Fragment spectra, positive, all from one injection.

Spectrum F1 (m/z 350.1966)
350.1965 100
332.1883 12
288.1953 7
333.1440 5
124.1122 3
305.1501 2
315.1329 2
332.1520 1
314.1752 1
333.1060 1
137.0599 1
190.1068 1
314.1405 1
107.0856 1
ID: Fragments with one fitting formula: 137.0599 C8H9O2+, 124.1122 C8H14N+, 107.0856 C8H11+. Eluted at 3.1 min.

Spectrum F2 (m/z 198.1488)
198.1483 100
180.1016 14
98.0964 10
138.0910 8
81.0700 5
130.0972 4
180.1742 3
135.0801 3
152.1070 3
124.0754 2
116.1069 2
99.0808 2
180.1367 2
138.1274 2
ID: Ion formula C11H20NO2+; adduct and structure open. (p = 0.98). Eluted at 3.1 min.
Assigned peaks: m/z 81.0700 C6H9+; m/z 98.0964 C6H12N+; m/z 99.0808 C6H11O+ loss of C5H9NO; m/z 116.1069 C6H14NO+ loss of C5H6O; m/z 124.0754 C7H10NO+ loss of C4H10O; m/z 135.0801 C9H11O+ loss of C2H9NO; m/z 138.0910 C8H12NO+ loss of C3H8O; m/z 138.1274 C9H16N+ loss of C2H4O2; m/z 152.1070 C9H14NO+ loss of C2H6O; m/z 198.1483 C11H20NO2+ (precursor)

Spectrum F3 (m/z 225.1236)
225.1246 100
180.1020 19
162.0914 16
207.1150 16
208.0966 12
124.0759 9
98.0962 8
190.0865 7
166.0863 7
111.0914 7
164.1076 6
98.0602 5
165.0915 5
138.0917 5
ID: Ion C11H17N2O3+, likely [M+H]+ of C11H16N2O3; structure open. (p = 0.84). Eluted at 2.8 min.
Assigned peaks: m/z 98.0602 C5H8NO+; m/z 98.0962 C6H12N+; m/z 111.0914 C6H11N2+; m/z 124.0759 C7H10NO+; m/z 138.0917 C8H12NO+ loss of C3H5NO2; m/z 162.0914 C10H12NO+ loss of CH5NO2; m/z 164.1076 C10H14NO+ loss of CH3NO2; m/z 165.0915 C10H13O2+ loss of CH4N2O; m/z 166.0863 C9H12NO2+ loss of C2H5NO; m/z 180.1020 C10H14NO2+ loss of CH3NO; m/z 190.0865 C11H12NO2+ loss of H2O + NH3; m/z 208.0966 C11H14NO3+ loss of NH3; m/z 225.1246 C11H17N2O3+ (precursor)

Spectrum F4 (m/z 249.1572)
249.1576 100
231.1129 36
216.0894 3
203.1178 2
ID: Best ion formula, uncertain: C12H22N2NaO2+. Another ion of the same compound would help confirm this. Eluted at 3.0 min.

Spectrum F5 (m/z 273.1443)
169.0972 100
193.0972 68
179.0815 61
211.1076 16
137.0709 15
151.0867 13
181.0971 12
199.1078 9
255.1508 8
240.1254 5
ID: Ion C12H21N2O5+, likely [M+H]+ of C12H20N2O5; structure open. (p = 0.74). Eluted at 2.6 min.
Assigned peaks: m/z 137.0709 C7H9N2O+; m/z 151.0867 C8H11N2O+; m/z 169.0972 C8H13N2O2+; m/z 179.0815 C9H11N2O2+ loss of C3H10O3; m/z 181.0971 C9H13N2O2+ loss of C3H8O3; m/z 193.0972 C10H13N2O2+ loss of C2H8O3; m/z 199.1078 C9H15N2O3+ loss of C3H6O2; m/z 211.1076 C10H15N2O3+ loss of C2H6O2

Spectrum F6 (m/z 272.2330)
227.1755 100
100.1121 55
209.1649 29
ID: Losses from the precursor: C2H7N to 227.1755. Tentative formulas, best first: C14H30N3O2+ 0.75. The first would be C14H29N3O2 as [M+H]+. Under C14H30N3O2+: assigned ions: 227.1755 C12H23N2O2+, 209.1649 C12H21N2O+, 100.1121 C6H14N+. Eluted at 2.9 min.

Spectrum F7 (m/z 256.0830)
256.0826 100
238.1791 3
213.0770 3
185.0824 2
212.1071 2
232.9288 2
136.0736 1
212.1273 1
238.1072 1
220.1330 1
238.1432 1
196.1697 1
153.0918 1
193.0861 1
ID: Losses from the precursor: HNCO to 213.0770. Eluted at 2.7 min.

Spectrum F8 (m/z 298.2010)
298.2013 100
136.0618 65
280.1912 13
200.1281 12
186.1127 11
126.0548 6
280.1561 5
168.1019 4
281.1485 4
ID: Ion formula C16H28NO4+; adduct and structure open. Eluted at 2.5 min.

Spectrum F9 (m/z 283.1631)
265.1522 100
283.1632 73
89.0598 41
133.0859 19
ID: Ion C12H24N2NaO4+, likely [M+Na]+ of C12H24N2O4; structure open. (p = 0.88). Eluted at 2.9 min.
Assigned peaks: m/z 89.0598 C4H9O2+; m/z 133.0859 C6H13O3+; m/z 265.1522 C12H22N2NaO3+ loss of H2O; m/z 283.1632 C12H24N2NaO4+ (precursor)

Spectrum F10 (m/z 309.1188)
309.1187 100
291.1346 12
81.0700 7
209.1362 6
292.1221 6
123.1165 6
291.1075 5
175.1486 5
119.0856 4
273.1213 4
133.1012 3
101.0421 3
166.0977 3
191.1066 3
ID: Losses from the precursor: H2O to 291.1075. Fragments with one fitting formula: 166.0977 C8H12N3O+, 123.1165 C9H15+, 81.0700 C6H9+. Eluted at 2.5 min.

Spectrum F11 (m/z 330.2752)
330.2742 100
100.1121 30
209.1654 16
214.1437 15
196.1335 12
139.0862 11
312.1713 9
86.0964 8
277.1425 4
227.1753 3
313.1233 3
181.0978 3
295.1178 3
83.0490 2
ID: Ion C17H36N3O3+, likely [M+H]+ of C17H35N3O3; structure open. (p = 0.83). Eluted at 2.8 min.
Assigned peaks: m/z 83.0490 C5H7O+; m/z 86.0964 C5H12N+; m/z 100.1121 C6H14N+; m/z 139.0862 C7H11N2O+; m/z 181.0978 C9H13N2O2+; m/z 214.1437 C11H20NO3+; m/z 227.1753 C12H23N2O2+; m/z 330.2742 C17H36N3O3+ (precursor)

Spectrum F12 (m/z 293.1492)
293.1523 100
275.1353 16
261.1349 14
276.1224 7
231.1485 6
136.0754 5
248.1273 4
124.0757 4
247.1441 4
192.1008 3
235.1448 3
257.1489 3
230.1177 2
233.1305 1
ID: Losses from the precursor: NH3 to 276.1224, CH3NO to 248.1273, CH2O2 to 247.1441. Fragments with one fitting formula: 136.0754 C8H10NO+, 124.0757 C7H10NO+. Eluted at 3.0 min.

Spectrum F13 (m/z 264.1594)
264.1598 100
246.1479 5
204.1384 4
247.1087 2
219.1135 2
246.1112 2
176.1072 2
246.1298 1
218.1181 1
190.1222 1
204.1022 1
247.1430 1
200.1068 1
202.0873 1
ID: Ion C15H22NO3+, likely [M+H]+ of C15H21NO3; structure open. Eluted at 2.6 min.

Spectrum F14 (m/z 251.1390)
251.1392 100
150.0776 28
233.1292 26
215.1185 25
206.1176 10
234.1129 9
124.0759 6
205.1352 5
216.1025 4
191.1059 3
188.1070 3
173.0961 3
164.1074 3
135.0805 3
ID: Ion formula C13H19N2O3+; adduct and structure open. (p = 1.00). Eluted at 3.0 min.
Assigned peaks: m/z 124.0759 C7H10NO+; m/z 135.0805 C9H11O+; m/z 164.1074 C10H14NO+ loss of C3H5NO2; m/z 173.0961 C12H13O+ loss of CH6N2O2; m/z 188.1070 C12H14NO+ loss of CH5NO2; m/z 191.1059 C12H15O2+ loss of CH4N2O; m/z 206.1176 C12H16NO2+ loss of CH3NO; m/z 215.1185 C13H15N2O+ loss of 2 H2O; m/z 216.1025 C13H14NO2+ loss of H2O + NH3; m/z 233.1292 C13H17N2O2+ loss of H2O; m/z 234.1129 C13H16NO3+ loss of NH3; m/z 251.1392 C13H19N2O3+ (precursor)

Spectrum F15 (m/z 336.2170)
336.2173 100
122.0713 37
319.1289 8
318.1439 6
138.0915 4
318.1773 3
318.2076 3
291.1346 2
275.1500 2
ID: Fragments with one fitting formula: 138.0915 C8H12NO+, 122.0713 C6H8N3+. Eluted at 2.8 min.

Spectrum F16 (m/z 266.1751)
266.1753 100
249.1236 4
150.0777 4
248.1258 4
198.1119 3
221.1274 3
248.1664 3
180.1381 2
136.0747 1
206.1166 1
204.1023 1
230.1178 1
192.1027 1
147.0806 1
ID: Ion C15H24NO3+, likely [M+H]+ of C15H23NO3; structure open. Eluted at 2.6 min.

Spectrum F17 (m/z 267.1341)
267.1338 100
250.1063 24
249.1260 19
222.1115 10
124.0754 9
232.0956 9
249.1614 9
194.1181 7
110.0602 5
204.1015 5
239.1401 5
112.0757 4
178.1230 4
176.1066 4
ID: Ion formula C13H19N2O4+; adduct and structure open. Eluted at 2.7 min.

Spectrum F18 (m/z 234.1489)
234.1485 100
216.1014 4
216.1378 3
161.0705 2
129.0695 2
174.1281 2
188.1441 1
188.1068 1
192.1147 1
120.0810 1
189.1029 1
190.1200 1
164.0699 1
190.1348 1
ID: Ion formula C14H20NO2+; adduct and structure open. (p = 0.94). Eluted at 3.0 min.
Assigned peaks: m/z 120.0810 C8H10N+; m/z 129.0695 C10H9+; m/z 164.0699 C9H10NO2+ loss of C5H10; m/z 174.1281 C12H16N+ loss of C2H4O2; m/z 188.1068 C12H14NO+ loss of C2H6O; m/z 188.1441 C13H18N+ loss of CH2O2; m/z 190.1348 C13H18O+•; m/z 192.1147 C12H16O2+•; m/z 216.1378 C14H18NO+ loss of H2O; m/z 234.1485 C14H20NO2+ (precursor)

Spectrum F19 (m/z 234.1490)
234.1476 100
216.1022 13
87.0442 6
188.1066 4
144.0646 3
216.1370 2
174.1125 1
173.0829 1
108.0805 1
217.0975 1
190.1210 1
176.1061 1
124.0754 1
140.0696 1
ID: Ion formula C14H20NO2+; adduct and structure open. Eluted at 2.5 min.

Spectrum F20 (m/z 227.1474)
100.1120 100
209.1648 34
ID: Best ion formula, uncertain: C12H20NO3+. The selected precursor is its M+1 isotope peak. (p = 0.88). Eluted at 3.0 min.

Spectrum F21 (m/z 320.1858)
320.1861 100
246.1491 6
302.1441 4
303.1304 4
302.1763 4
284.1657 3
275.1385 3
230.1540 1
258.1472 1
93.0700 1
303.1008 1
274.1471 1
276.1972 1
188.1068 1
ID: Ion formula C18H26NO4+; adduct and structure open. A better scan would help confirm this. Eluted at 2.8 min.

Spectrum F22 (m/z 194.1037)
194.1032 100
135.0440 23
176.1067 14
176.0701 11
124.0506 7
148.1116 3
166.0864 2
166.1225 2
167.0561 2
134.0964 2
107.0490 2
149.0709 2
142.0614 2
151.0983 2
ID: Best ion formula, uncertain: C8H12N5O+. This spectrum alone may not be enough to confirm it. Eluted at 2.5 min.

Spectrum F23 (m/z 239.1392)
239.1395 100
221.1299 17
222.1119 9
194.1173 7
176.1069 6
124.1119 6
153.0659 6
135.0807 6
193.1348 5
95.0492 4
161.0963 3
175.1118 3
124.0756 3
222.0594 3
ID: Ion formula C12H19N2O3+; adduct and structure open. (p = 0.99). Eluted at 2.8 min.
Assigned peaks: m/z 95.0492 C6H7O+; m/z 124.0756 C7H10NO+; m/z 124.1119 C8H14N+; m/z 135.0807 C9H11O+; m/z 153.0659 C7H9N2O2+ loss of C5H10O; m/z 161.0963 C11H13O+ loss of CH6N2O2; m/z 176.1069 C11H14NO+ loss of CH5NO2; m/z 194.1173 C11H16NO2+ loss of CH3NO; m/z 222.1119 C12H16NO3+ loss of NH3; m/z 239.1395 C12H19N2O3+ (precursor)

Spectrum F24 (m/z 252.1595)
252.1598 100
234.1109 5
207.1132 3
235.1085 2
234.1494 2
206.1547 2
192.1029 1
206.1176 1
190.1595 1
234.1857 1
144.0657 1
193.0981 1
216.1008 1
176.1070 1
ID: Best ion formula, uncertain: C14H22NO3+. Eluted at 2.7 min.

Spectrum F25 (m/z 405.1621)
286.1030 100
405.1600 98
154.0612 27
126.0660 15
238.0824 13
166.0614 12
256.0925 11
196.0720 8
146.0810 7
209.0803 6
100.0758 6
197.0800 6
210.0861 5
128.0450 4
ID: Tentative formulas, best first: C15H25N4O9+ 0.52. The first would be C15H24N4O9 as [M+H]+. Under C15H25N4O9+: fragments: 286.1030 C11H16N3O6+, 256.0925 C10H14N3O5+, 238.0824 C10H12N3O4+, 209.0803 C11H13O4+, 197.0800 C10H13O4+, 196.0720 C8H10N3O3+, 166.0614 C7H8N3O2+, 154.0612 C6H8N3O2+, 146.0810 C6H12NO3+, 128.0450 C4H6N3O2+, 126.0660 C5H8N3O+, 100.0758 C5H10NO+. Eluted at 3.0 min.

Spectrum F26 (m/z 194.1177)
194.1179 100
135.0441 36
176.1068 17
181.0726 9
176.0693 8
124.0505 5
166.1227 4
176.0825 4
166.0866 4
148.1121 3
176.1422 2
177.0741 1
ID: Ion C11H16NO2+, likely [M+H]+ of C11H15NO2; structure open. (p = 0.83). Eluted at 2.5 min.
Assigned peaks: m/z 135.0441 C8H7O2+ loss of C3H9N; m/z 148.1121 C10H14N+ loss of CH2O2; m/z 166.0866 C9H12NO2+ loss of C2H4; m/z 166.1227 C10H16NO+ loss of CO; m/z 176.0825 C11H12O2+•; m/z 176.1068 C11H14NO+ loss of H2O; m/z 194.1179 C11H16NO2+ (precursor)

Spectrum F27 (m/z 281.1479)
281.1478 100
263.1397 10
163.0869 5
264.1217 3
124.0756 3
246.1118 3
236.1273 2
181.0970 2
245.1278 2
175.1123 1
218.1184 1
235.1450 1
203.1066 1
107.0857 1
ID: Ion formula C12H22N2NaO4+; adduct and structure open. Another ion of the same compound would help confirm this. Eluted at 3.0 min.

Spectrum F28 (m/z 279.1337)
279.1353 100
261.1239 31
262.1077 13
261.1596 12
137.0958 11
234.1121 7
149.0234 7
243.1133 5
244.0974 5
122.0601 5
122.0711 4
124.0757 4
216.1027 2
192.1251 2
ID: Best ion formula, uncertain: C14H19N2O4+. (p = 0.90). Eluted at 2.9 min.
Assigned peaks: m/z 122.0601 C7H8NO+; m/z 124.0757 C7H10NO+; m/z 137.0958 C9H13O+; m/z 149.0234 C8H5O3+; m/z 216.1027 C13H14NO2+ loss of CH5NO2; m/z 234.1121 C13H16NO3+ loss of CH3NO; m/z 243.1133 C14H15N2O2+ loss of 2 H2O; m/z 244.0974 C14H14NO3+ loss of H2O + NH3; m/z 261.1239 C14H17N2O3+ loss of H2O; m/z 262.1077 C14H16NO4+ loss of NH3; m/z 279.1353 C14H19N2O4+ (precursor)

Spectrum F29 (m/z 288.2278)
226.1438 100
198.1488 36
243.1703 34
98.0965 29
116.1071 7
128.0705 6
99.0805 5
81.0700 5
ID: Losses from the precursor: C2H7N to 243.1703. Fragments with one fitting formula: 128.0705 C6H10NO2+, 116.1071 C6H14NO+, 99.0805 C6H11O+, 98.0965 C6H12N+. Tentative formulas, best first: C14H30N3O3+ 0.43. Eluted at 3.0 min.

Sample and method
Source given for the study: environmental samples
Acquired on: Q Exactive
Sample: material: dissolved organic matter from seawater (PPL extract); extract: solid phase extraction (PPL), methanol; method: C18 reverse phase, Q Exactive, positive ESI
Project: Lab ETNP 2017 and 2018
Repository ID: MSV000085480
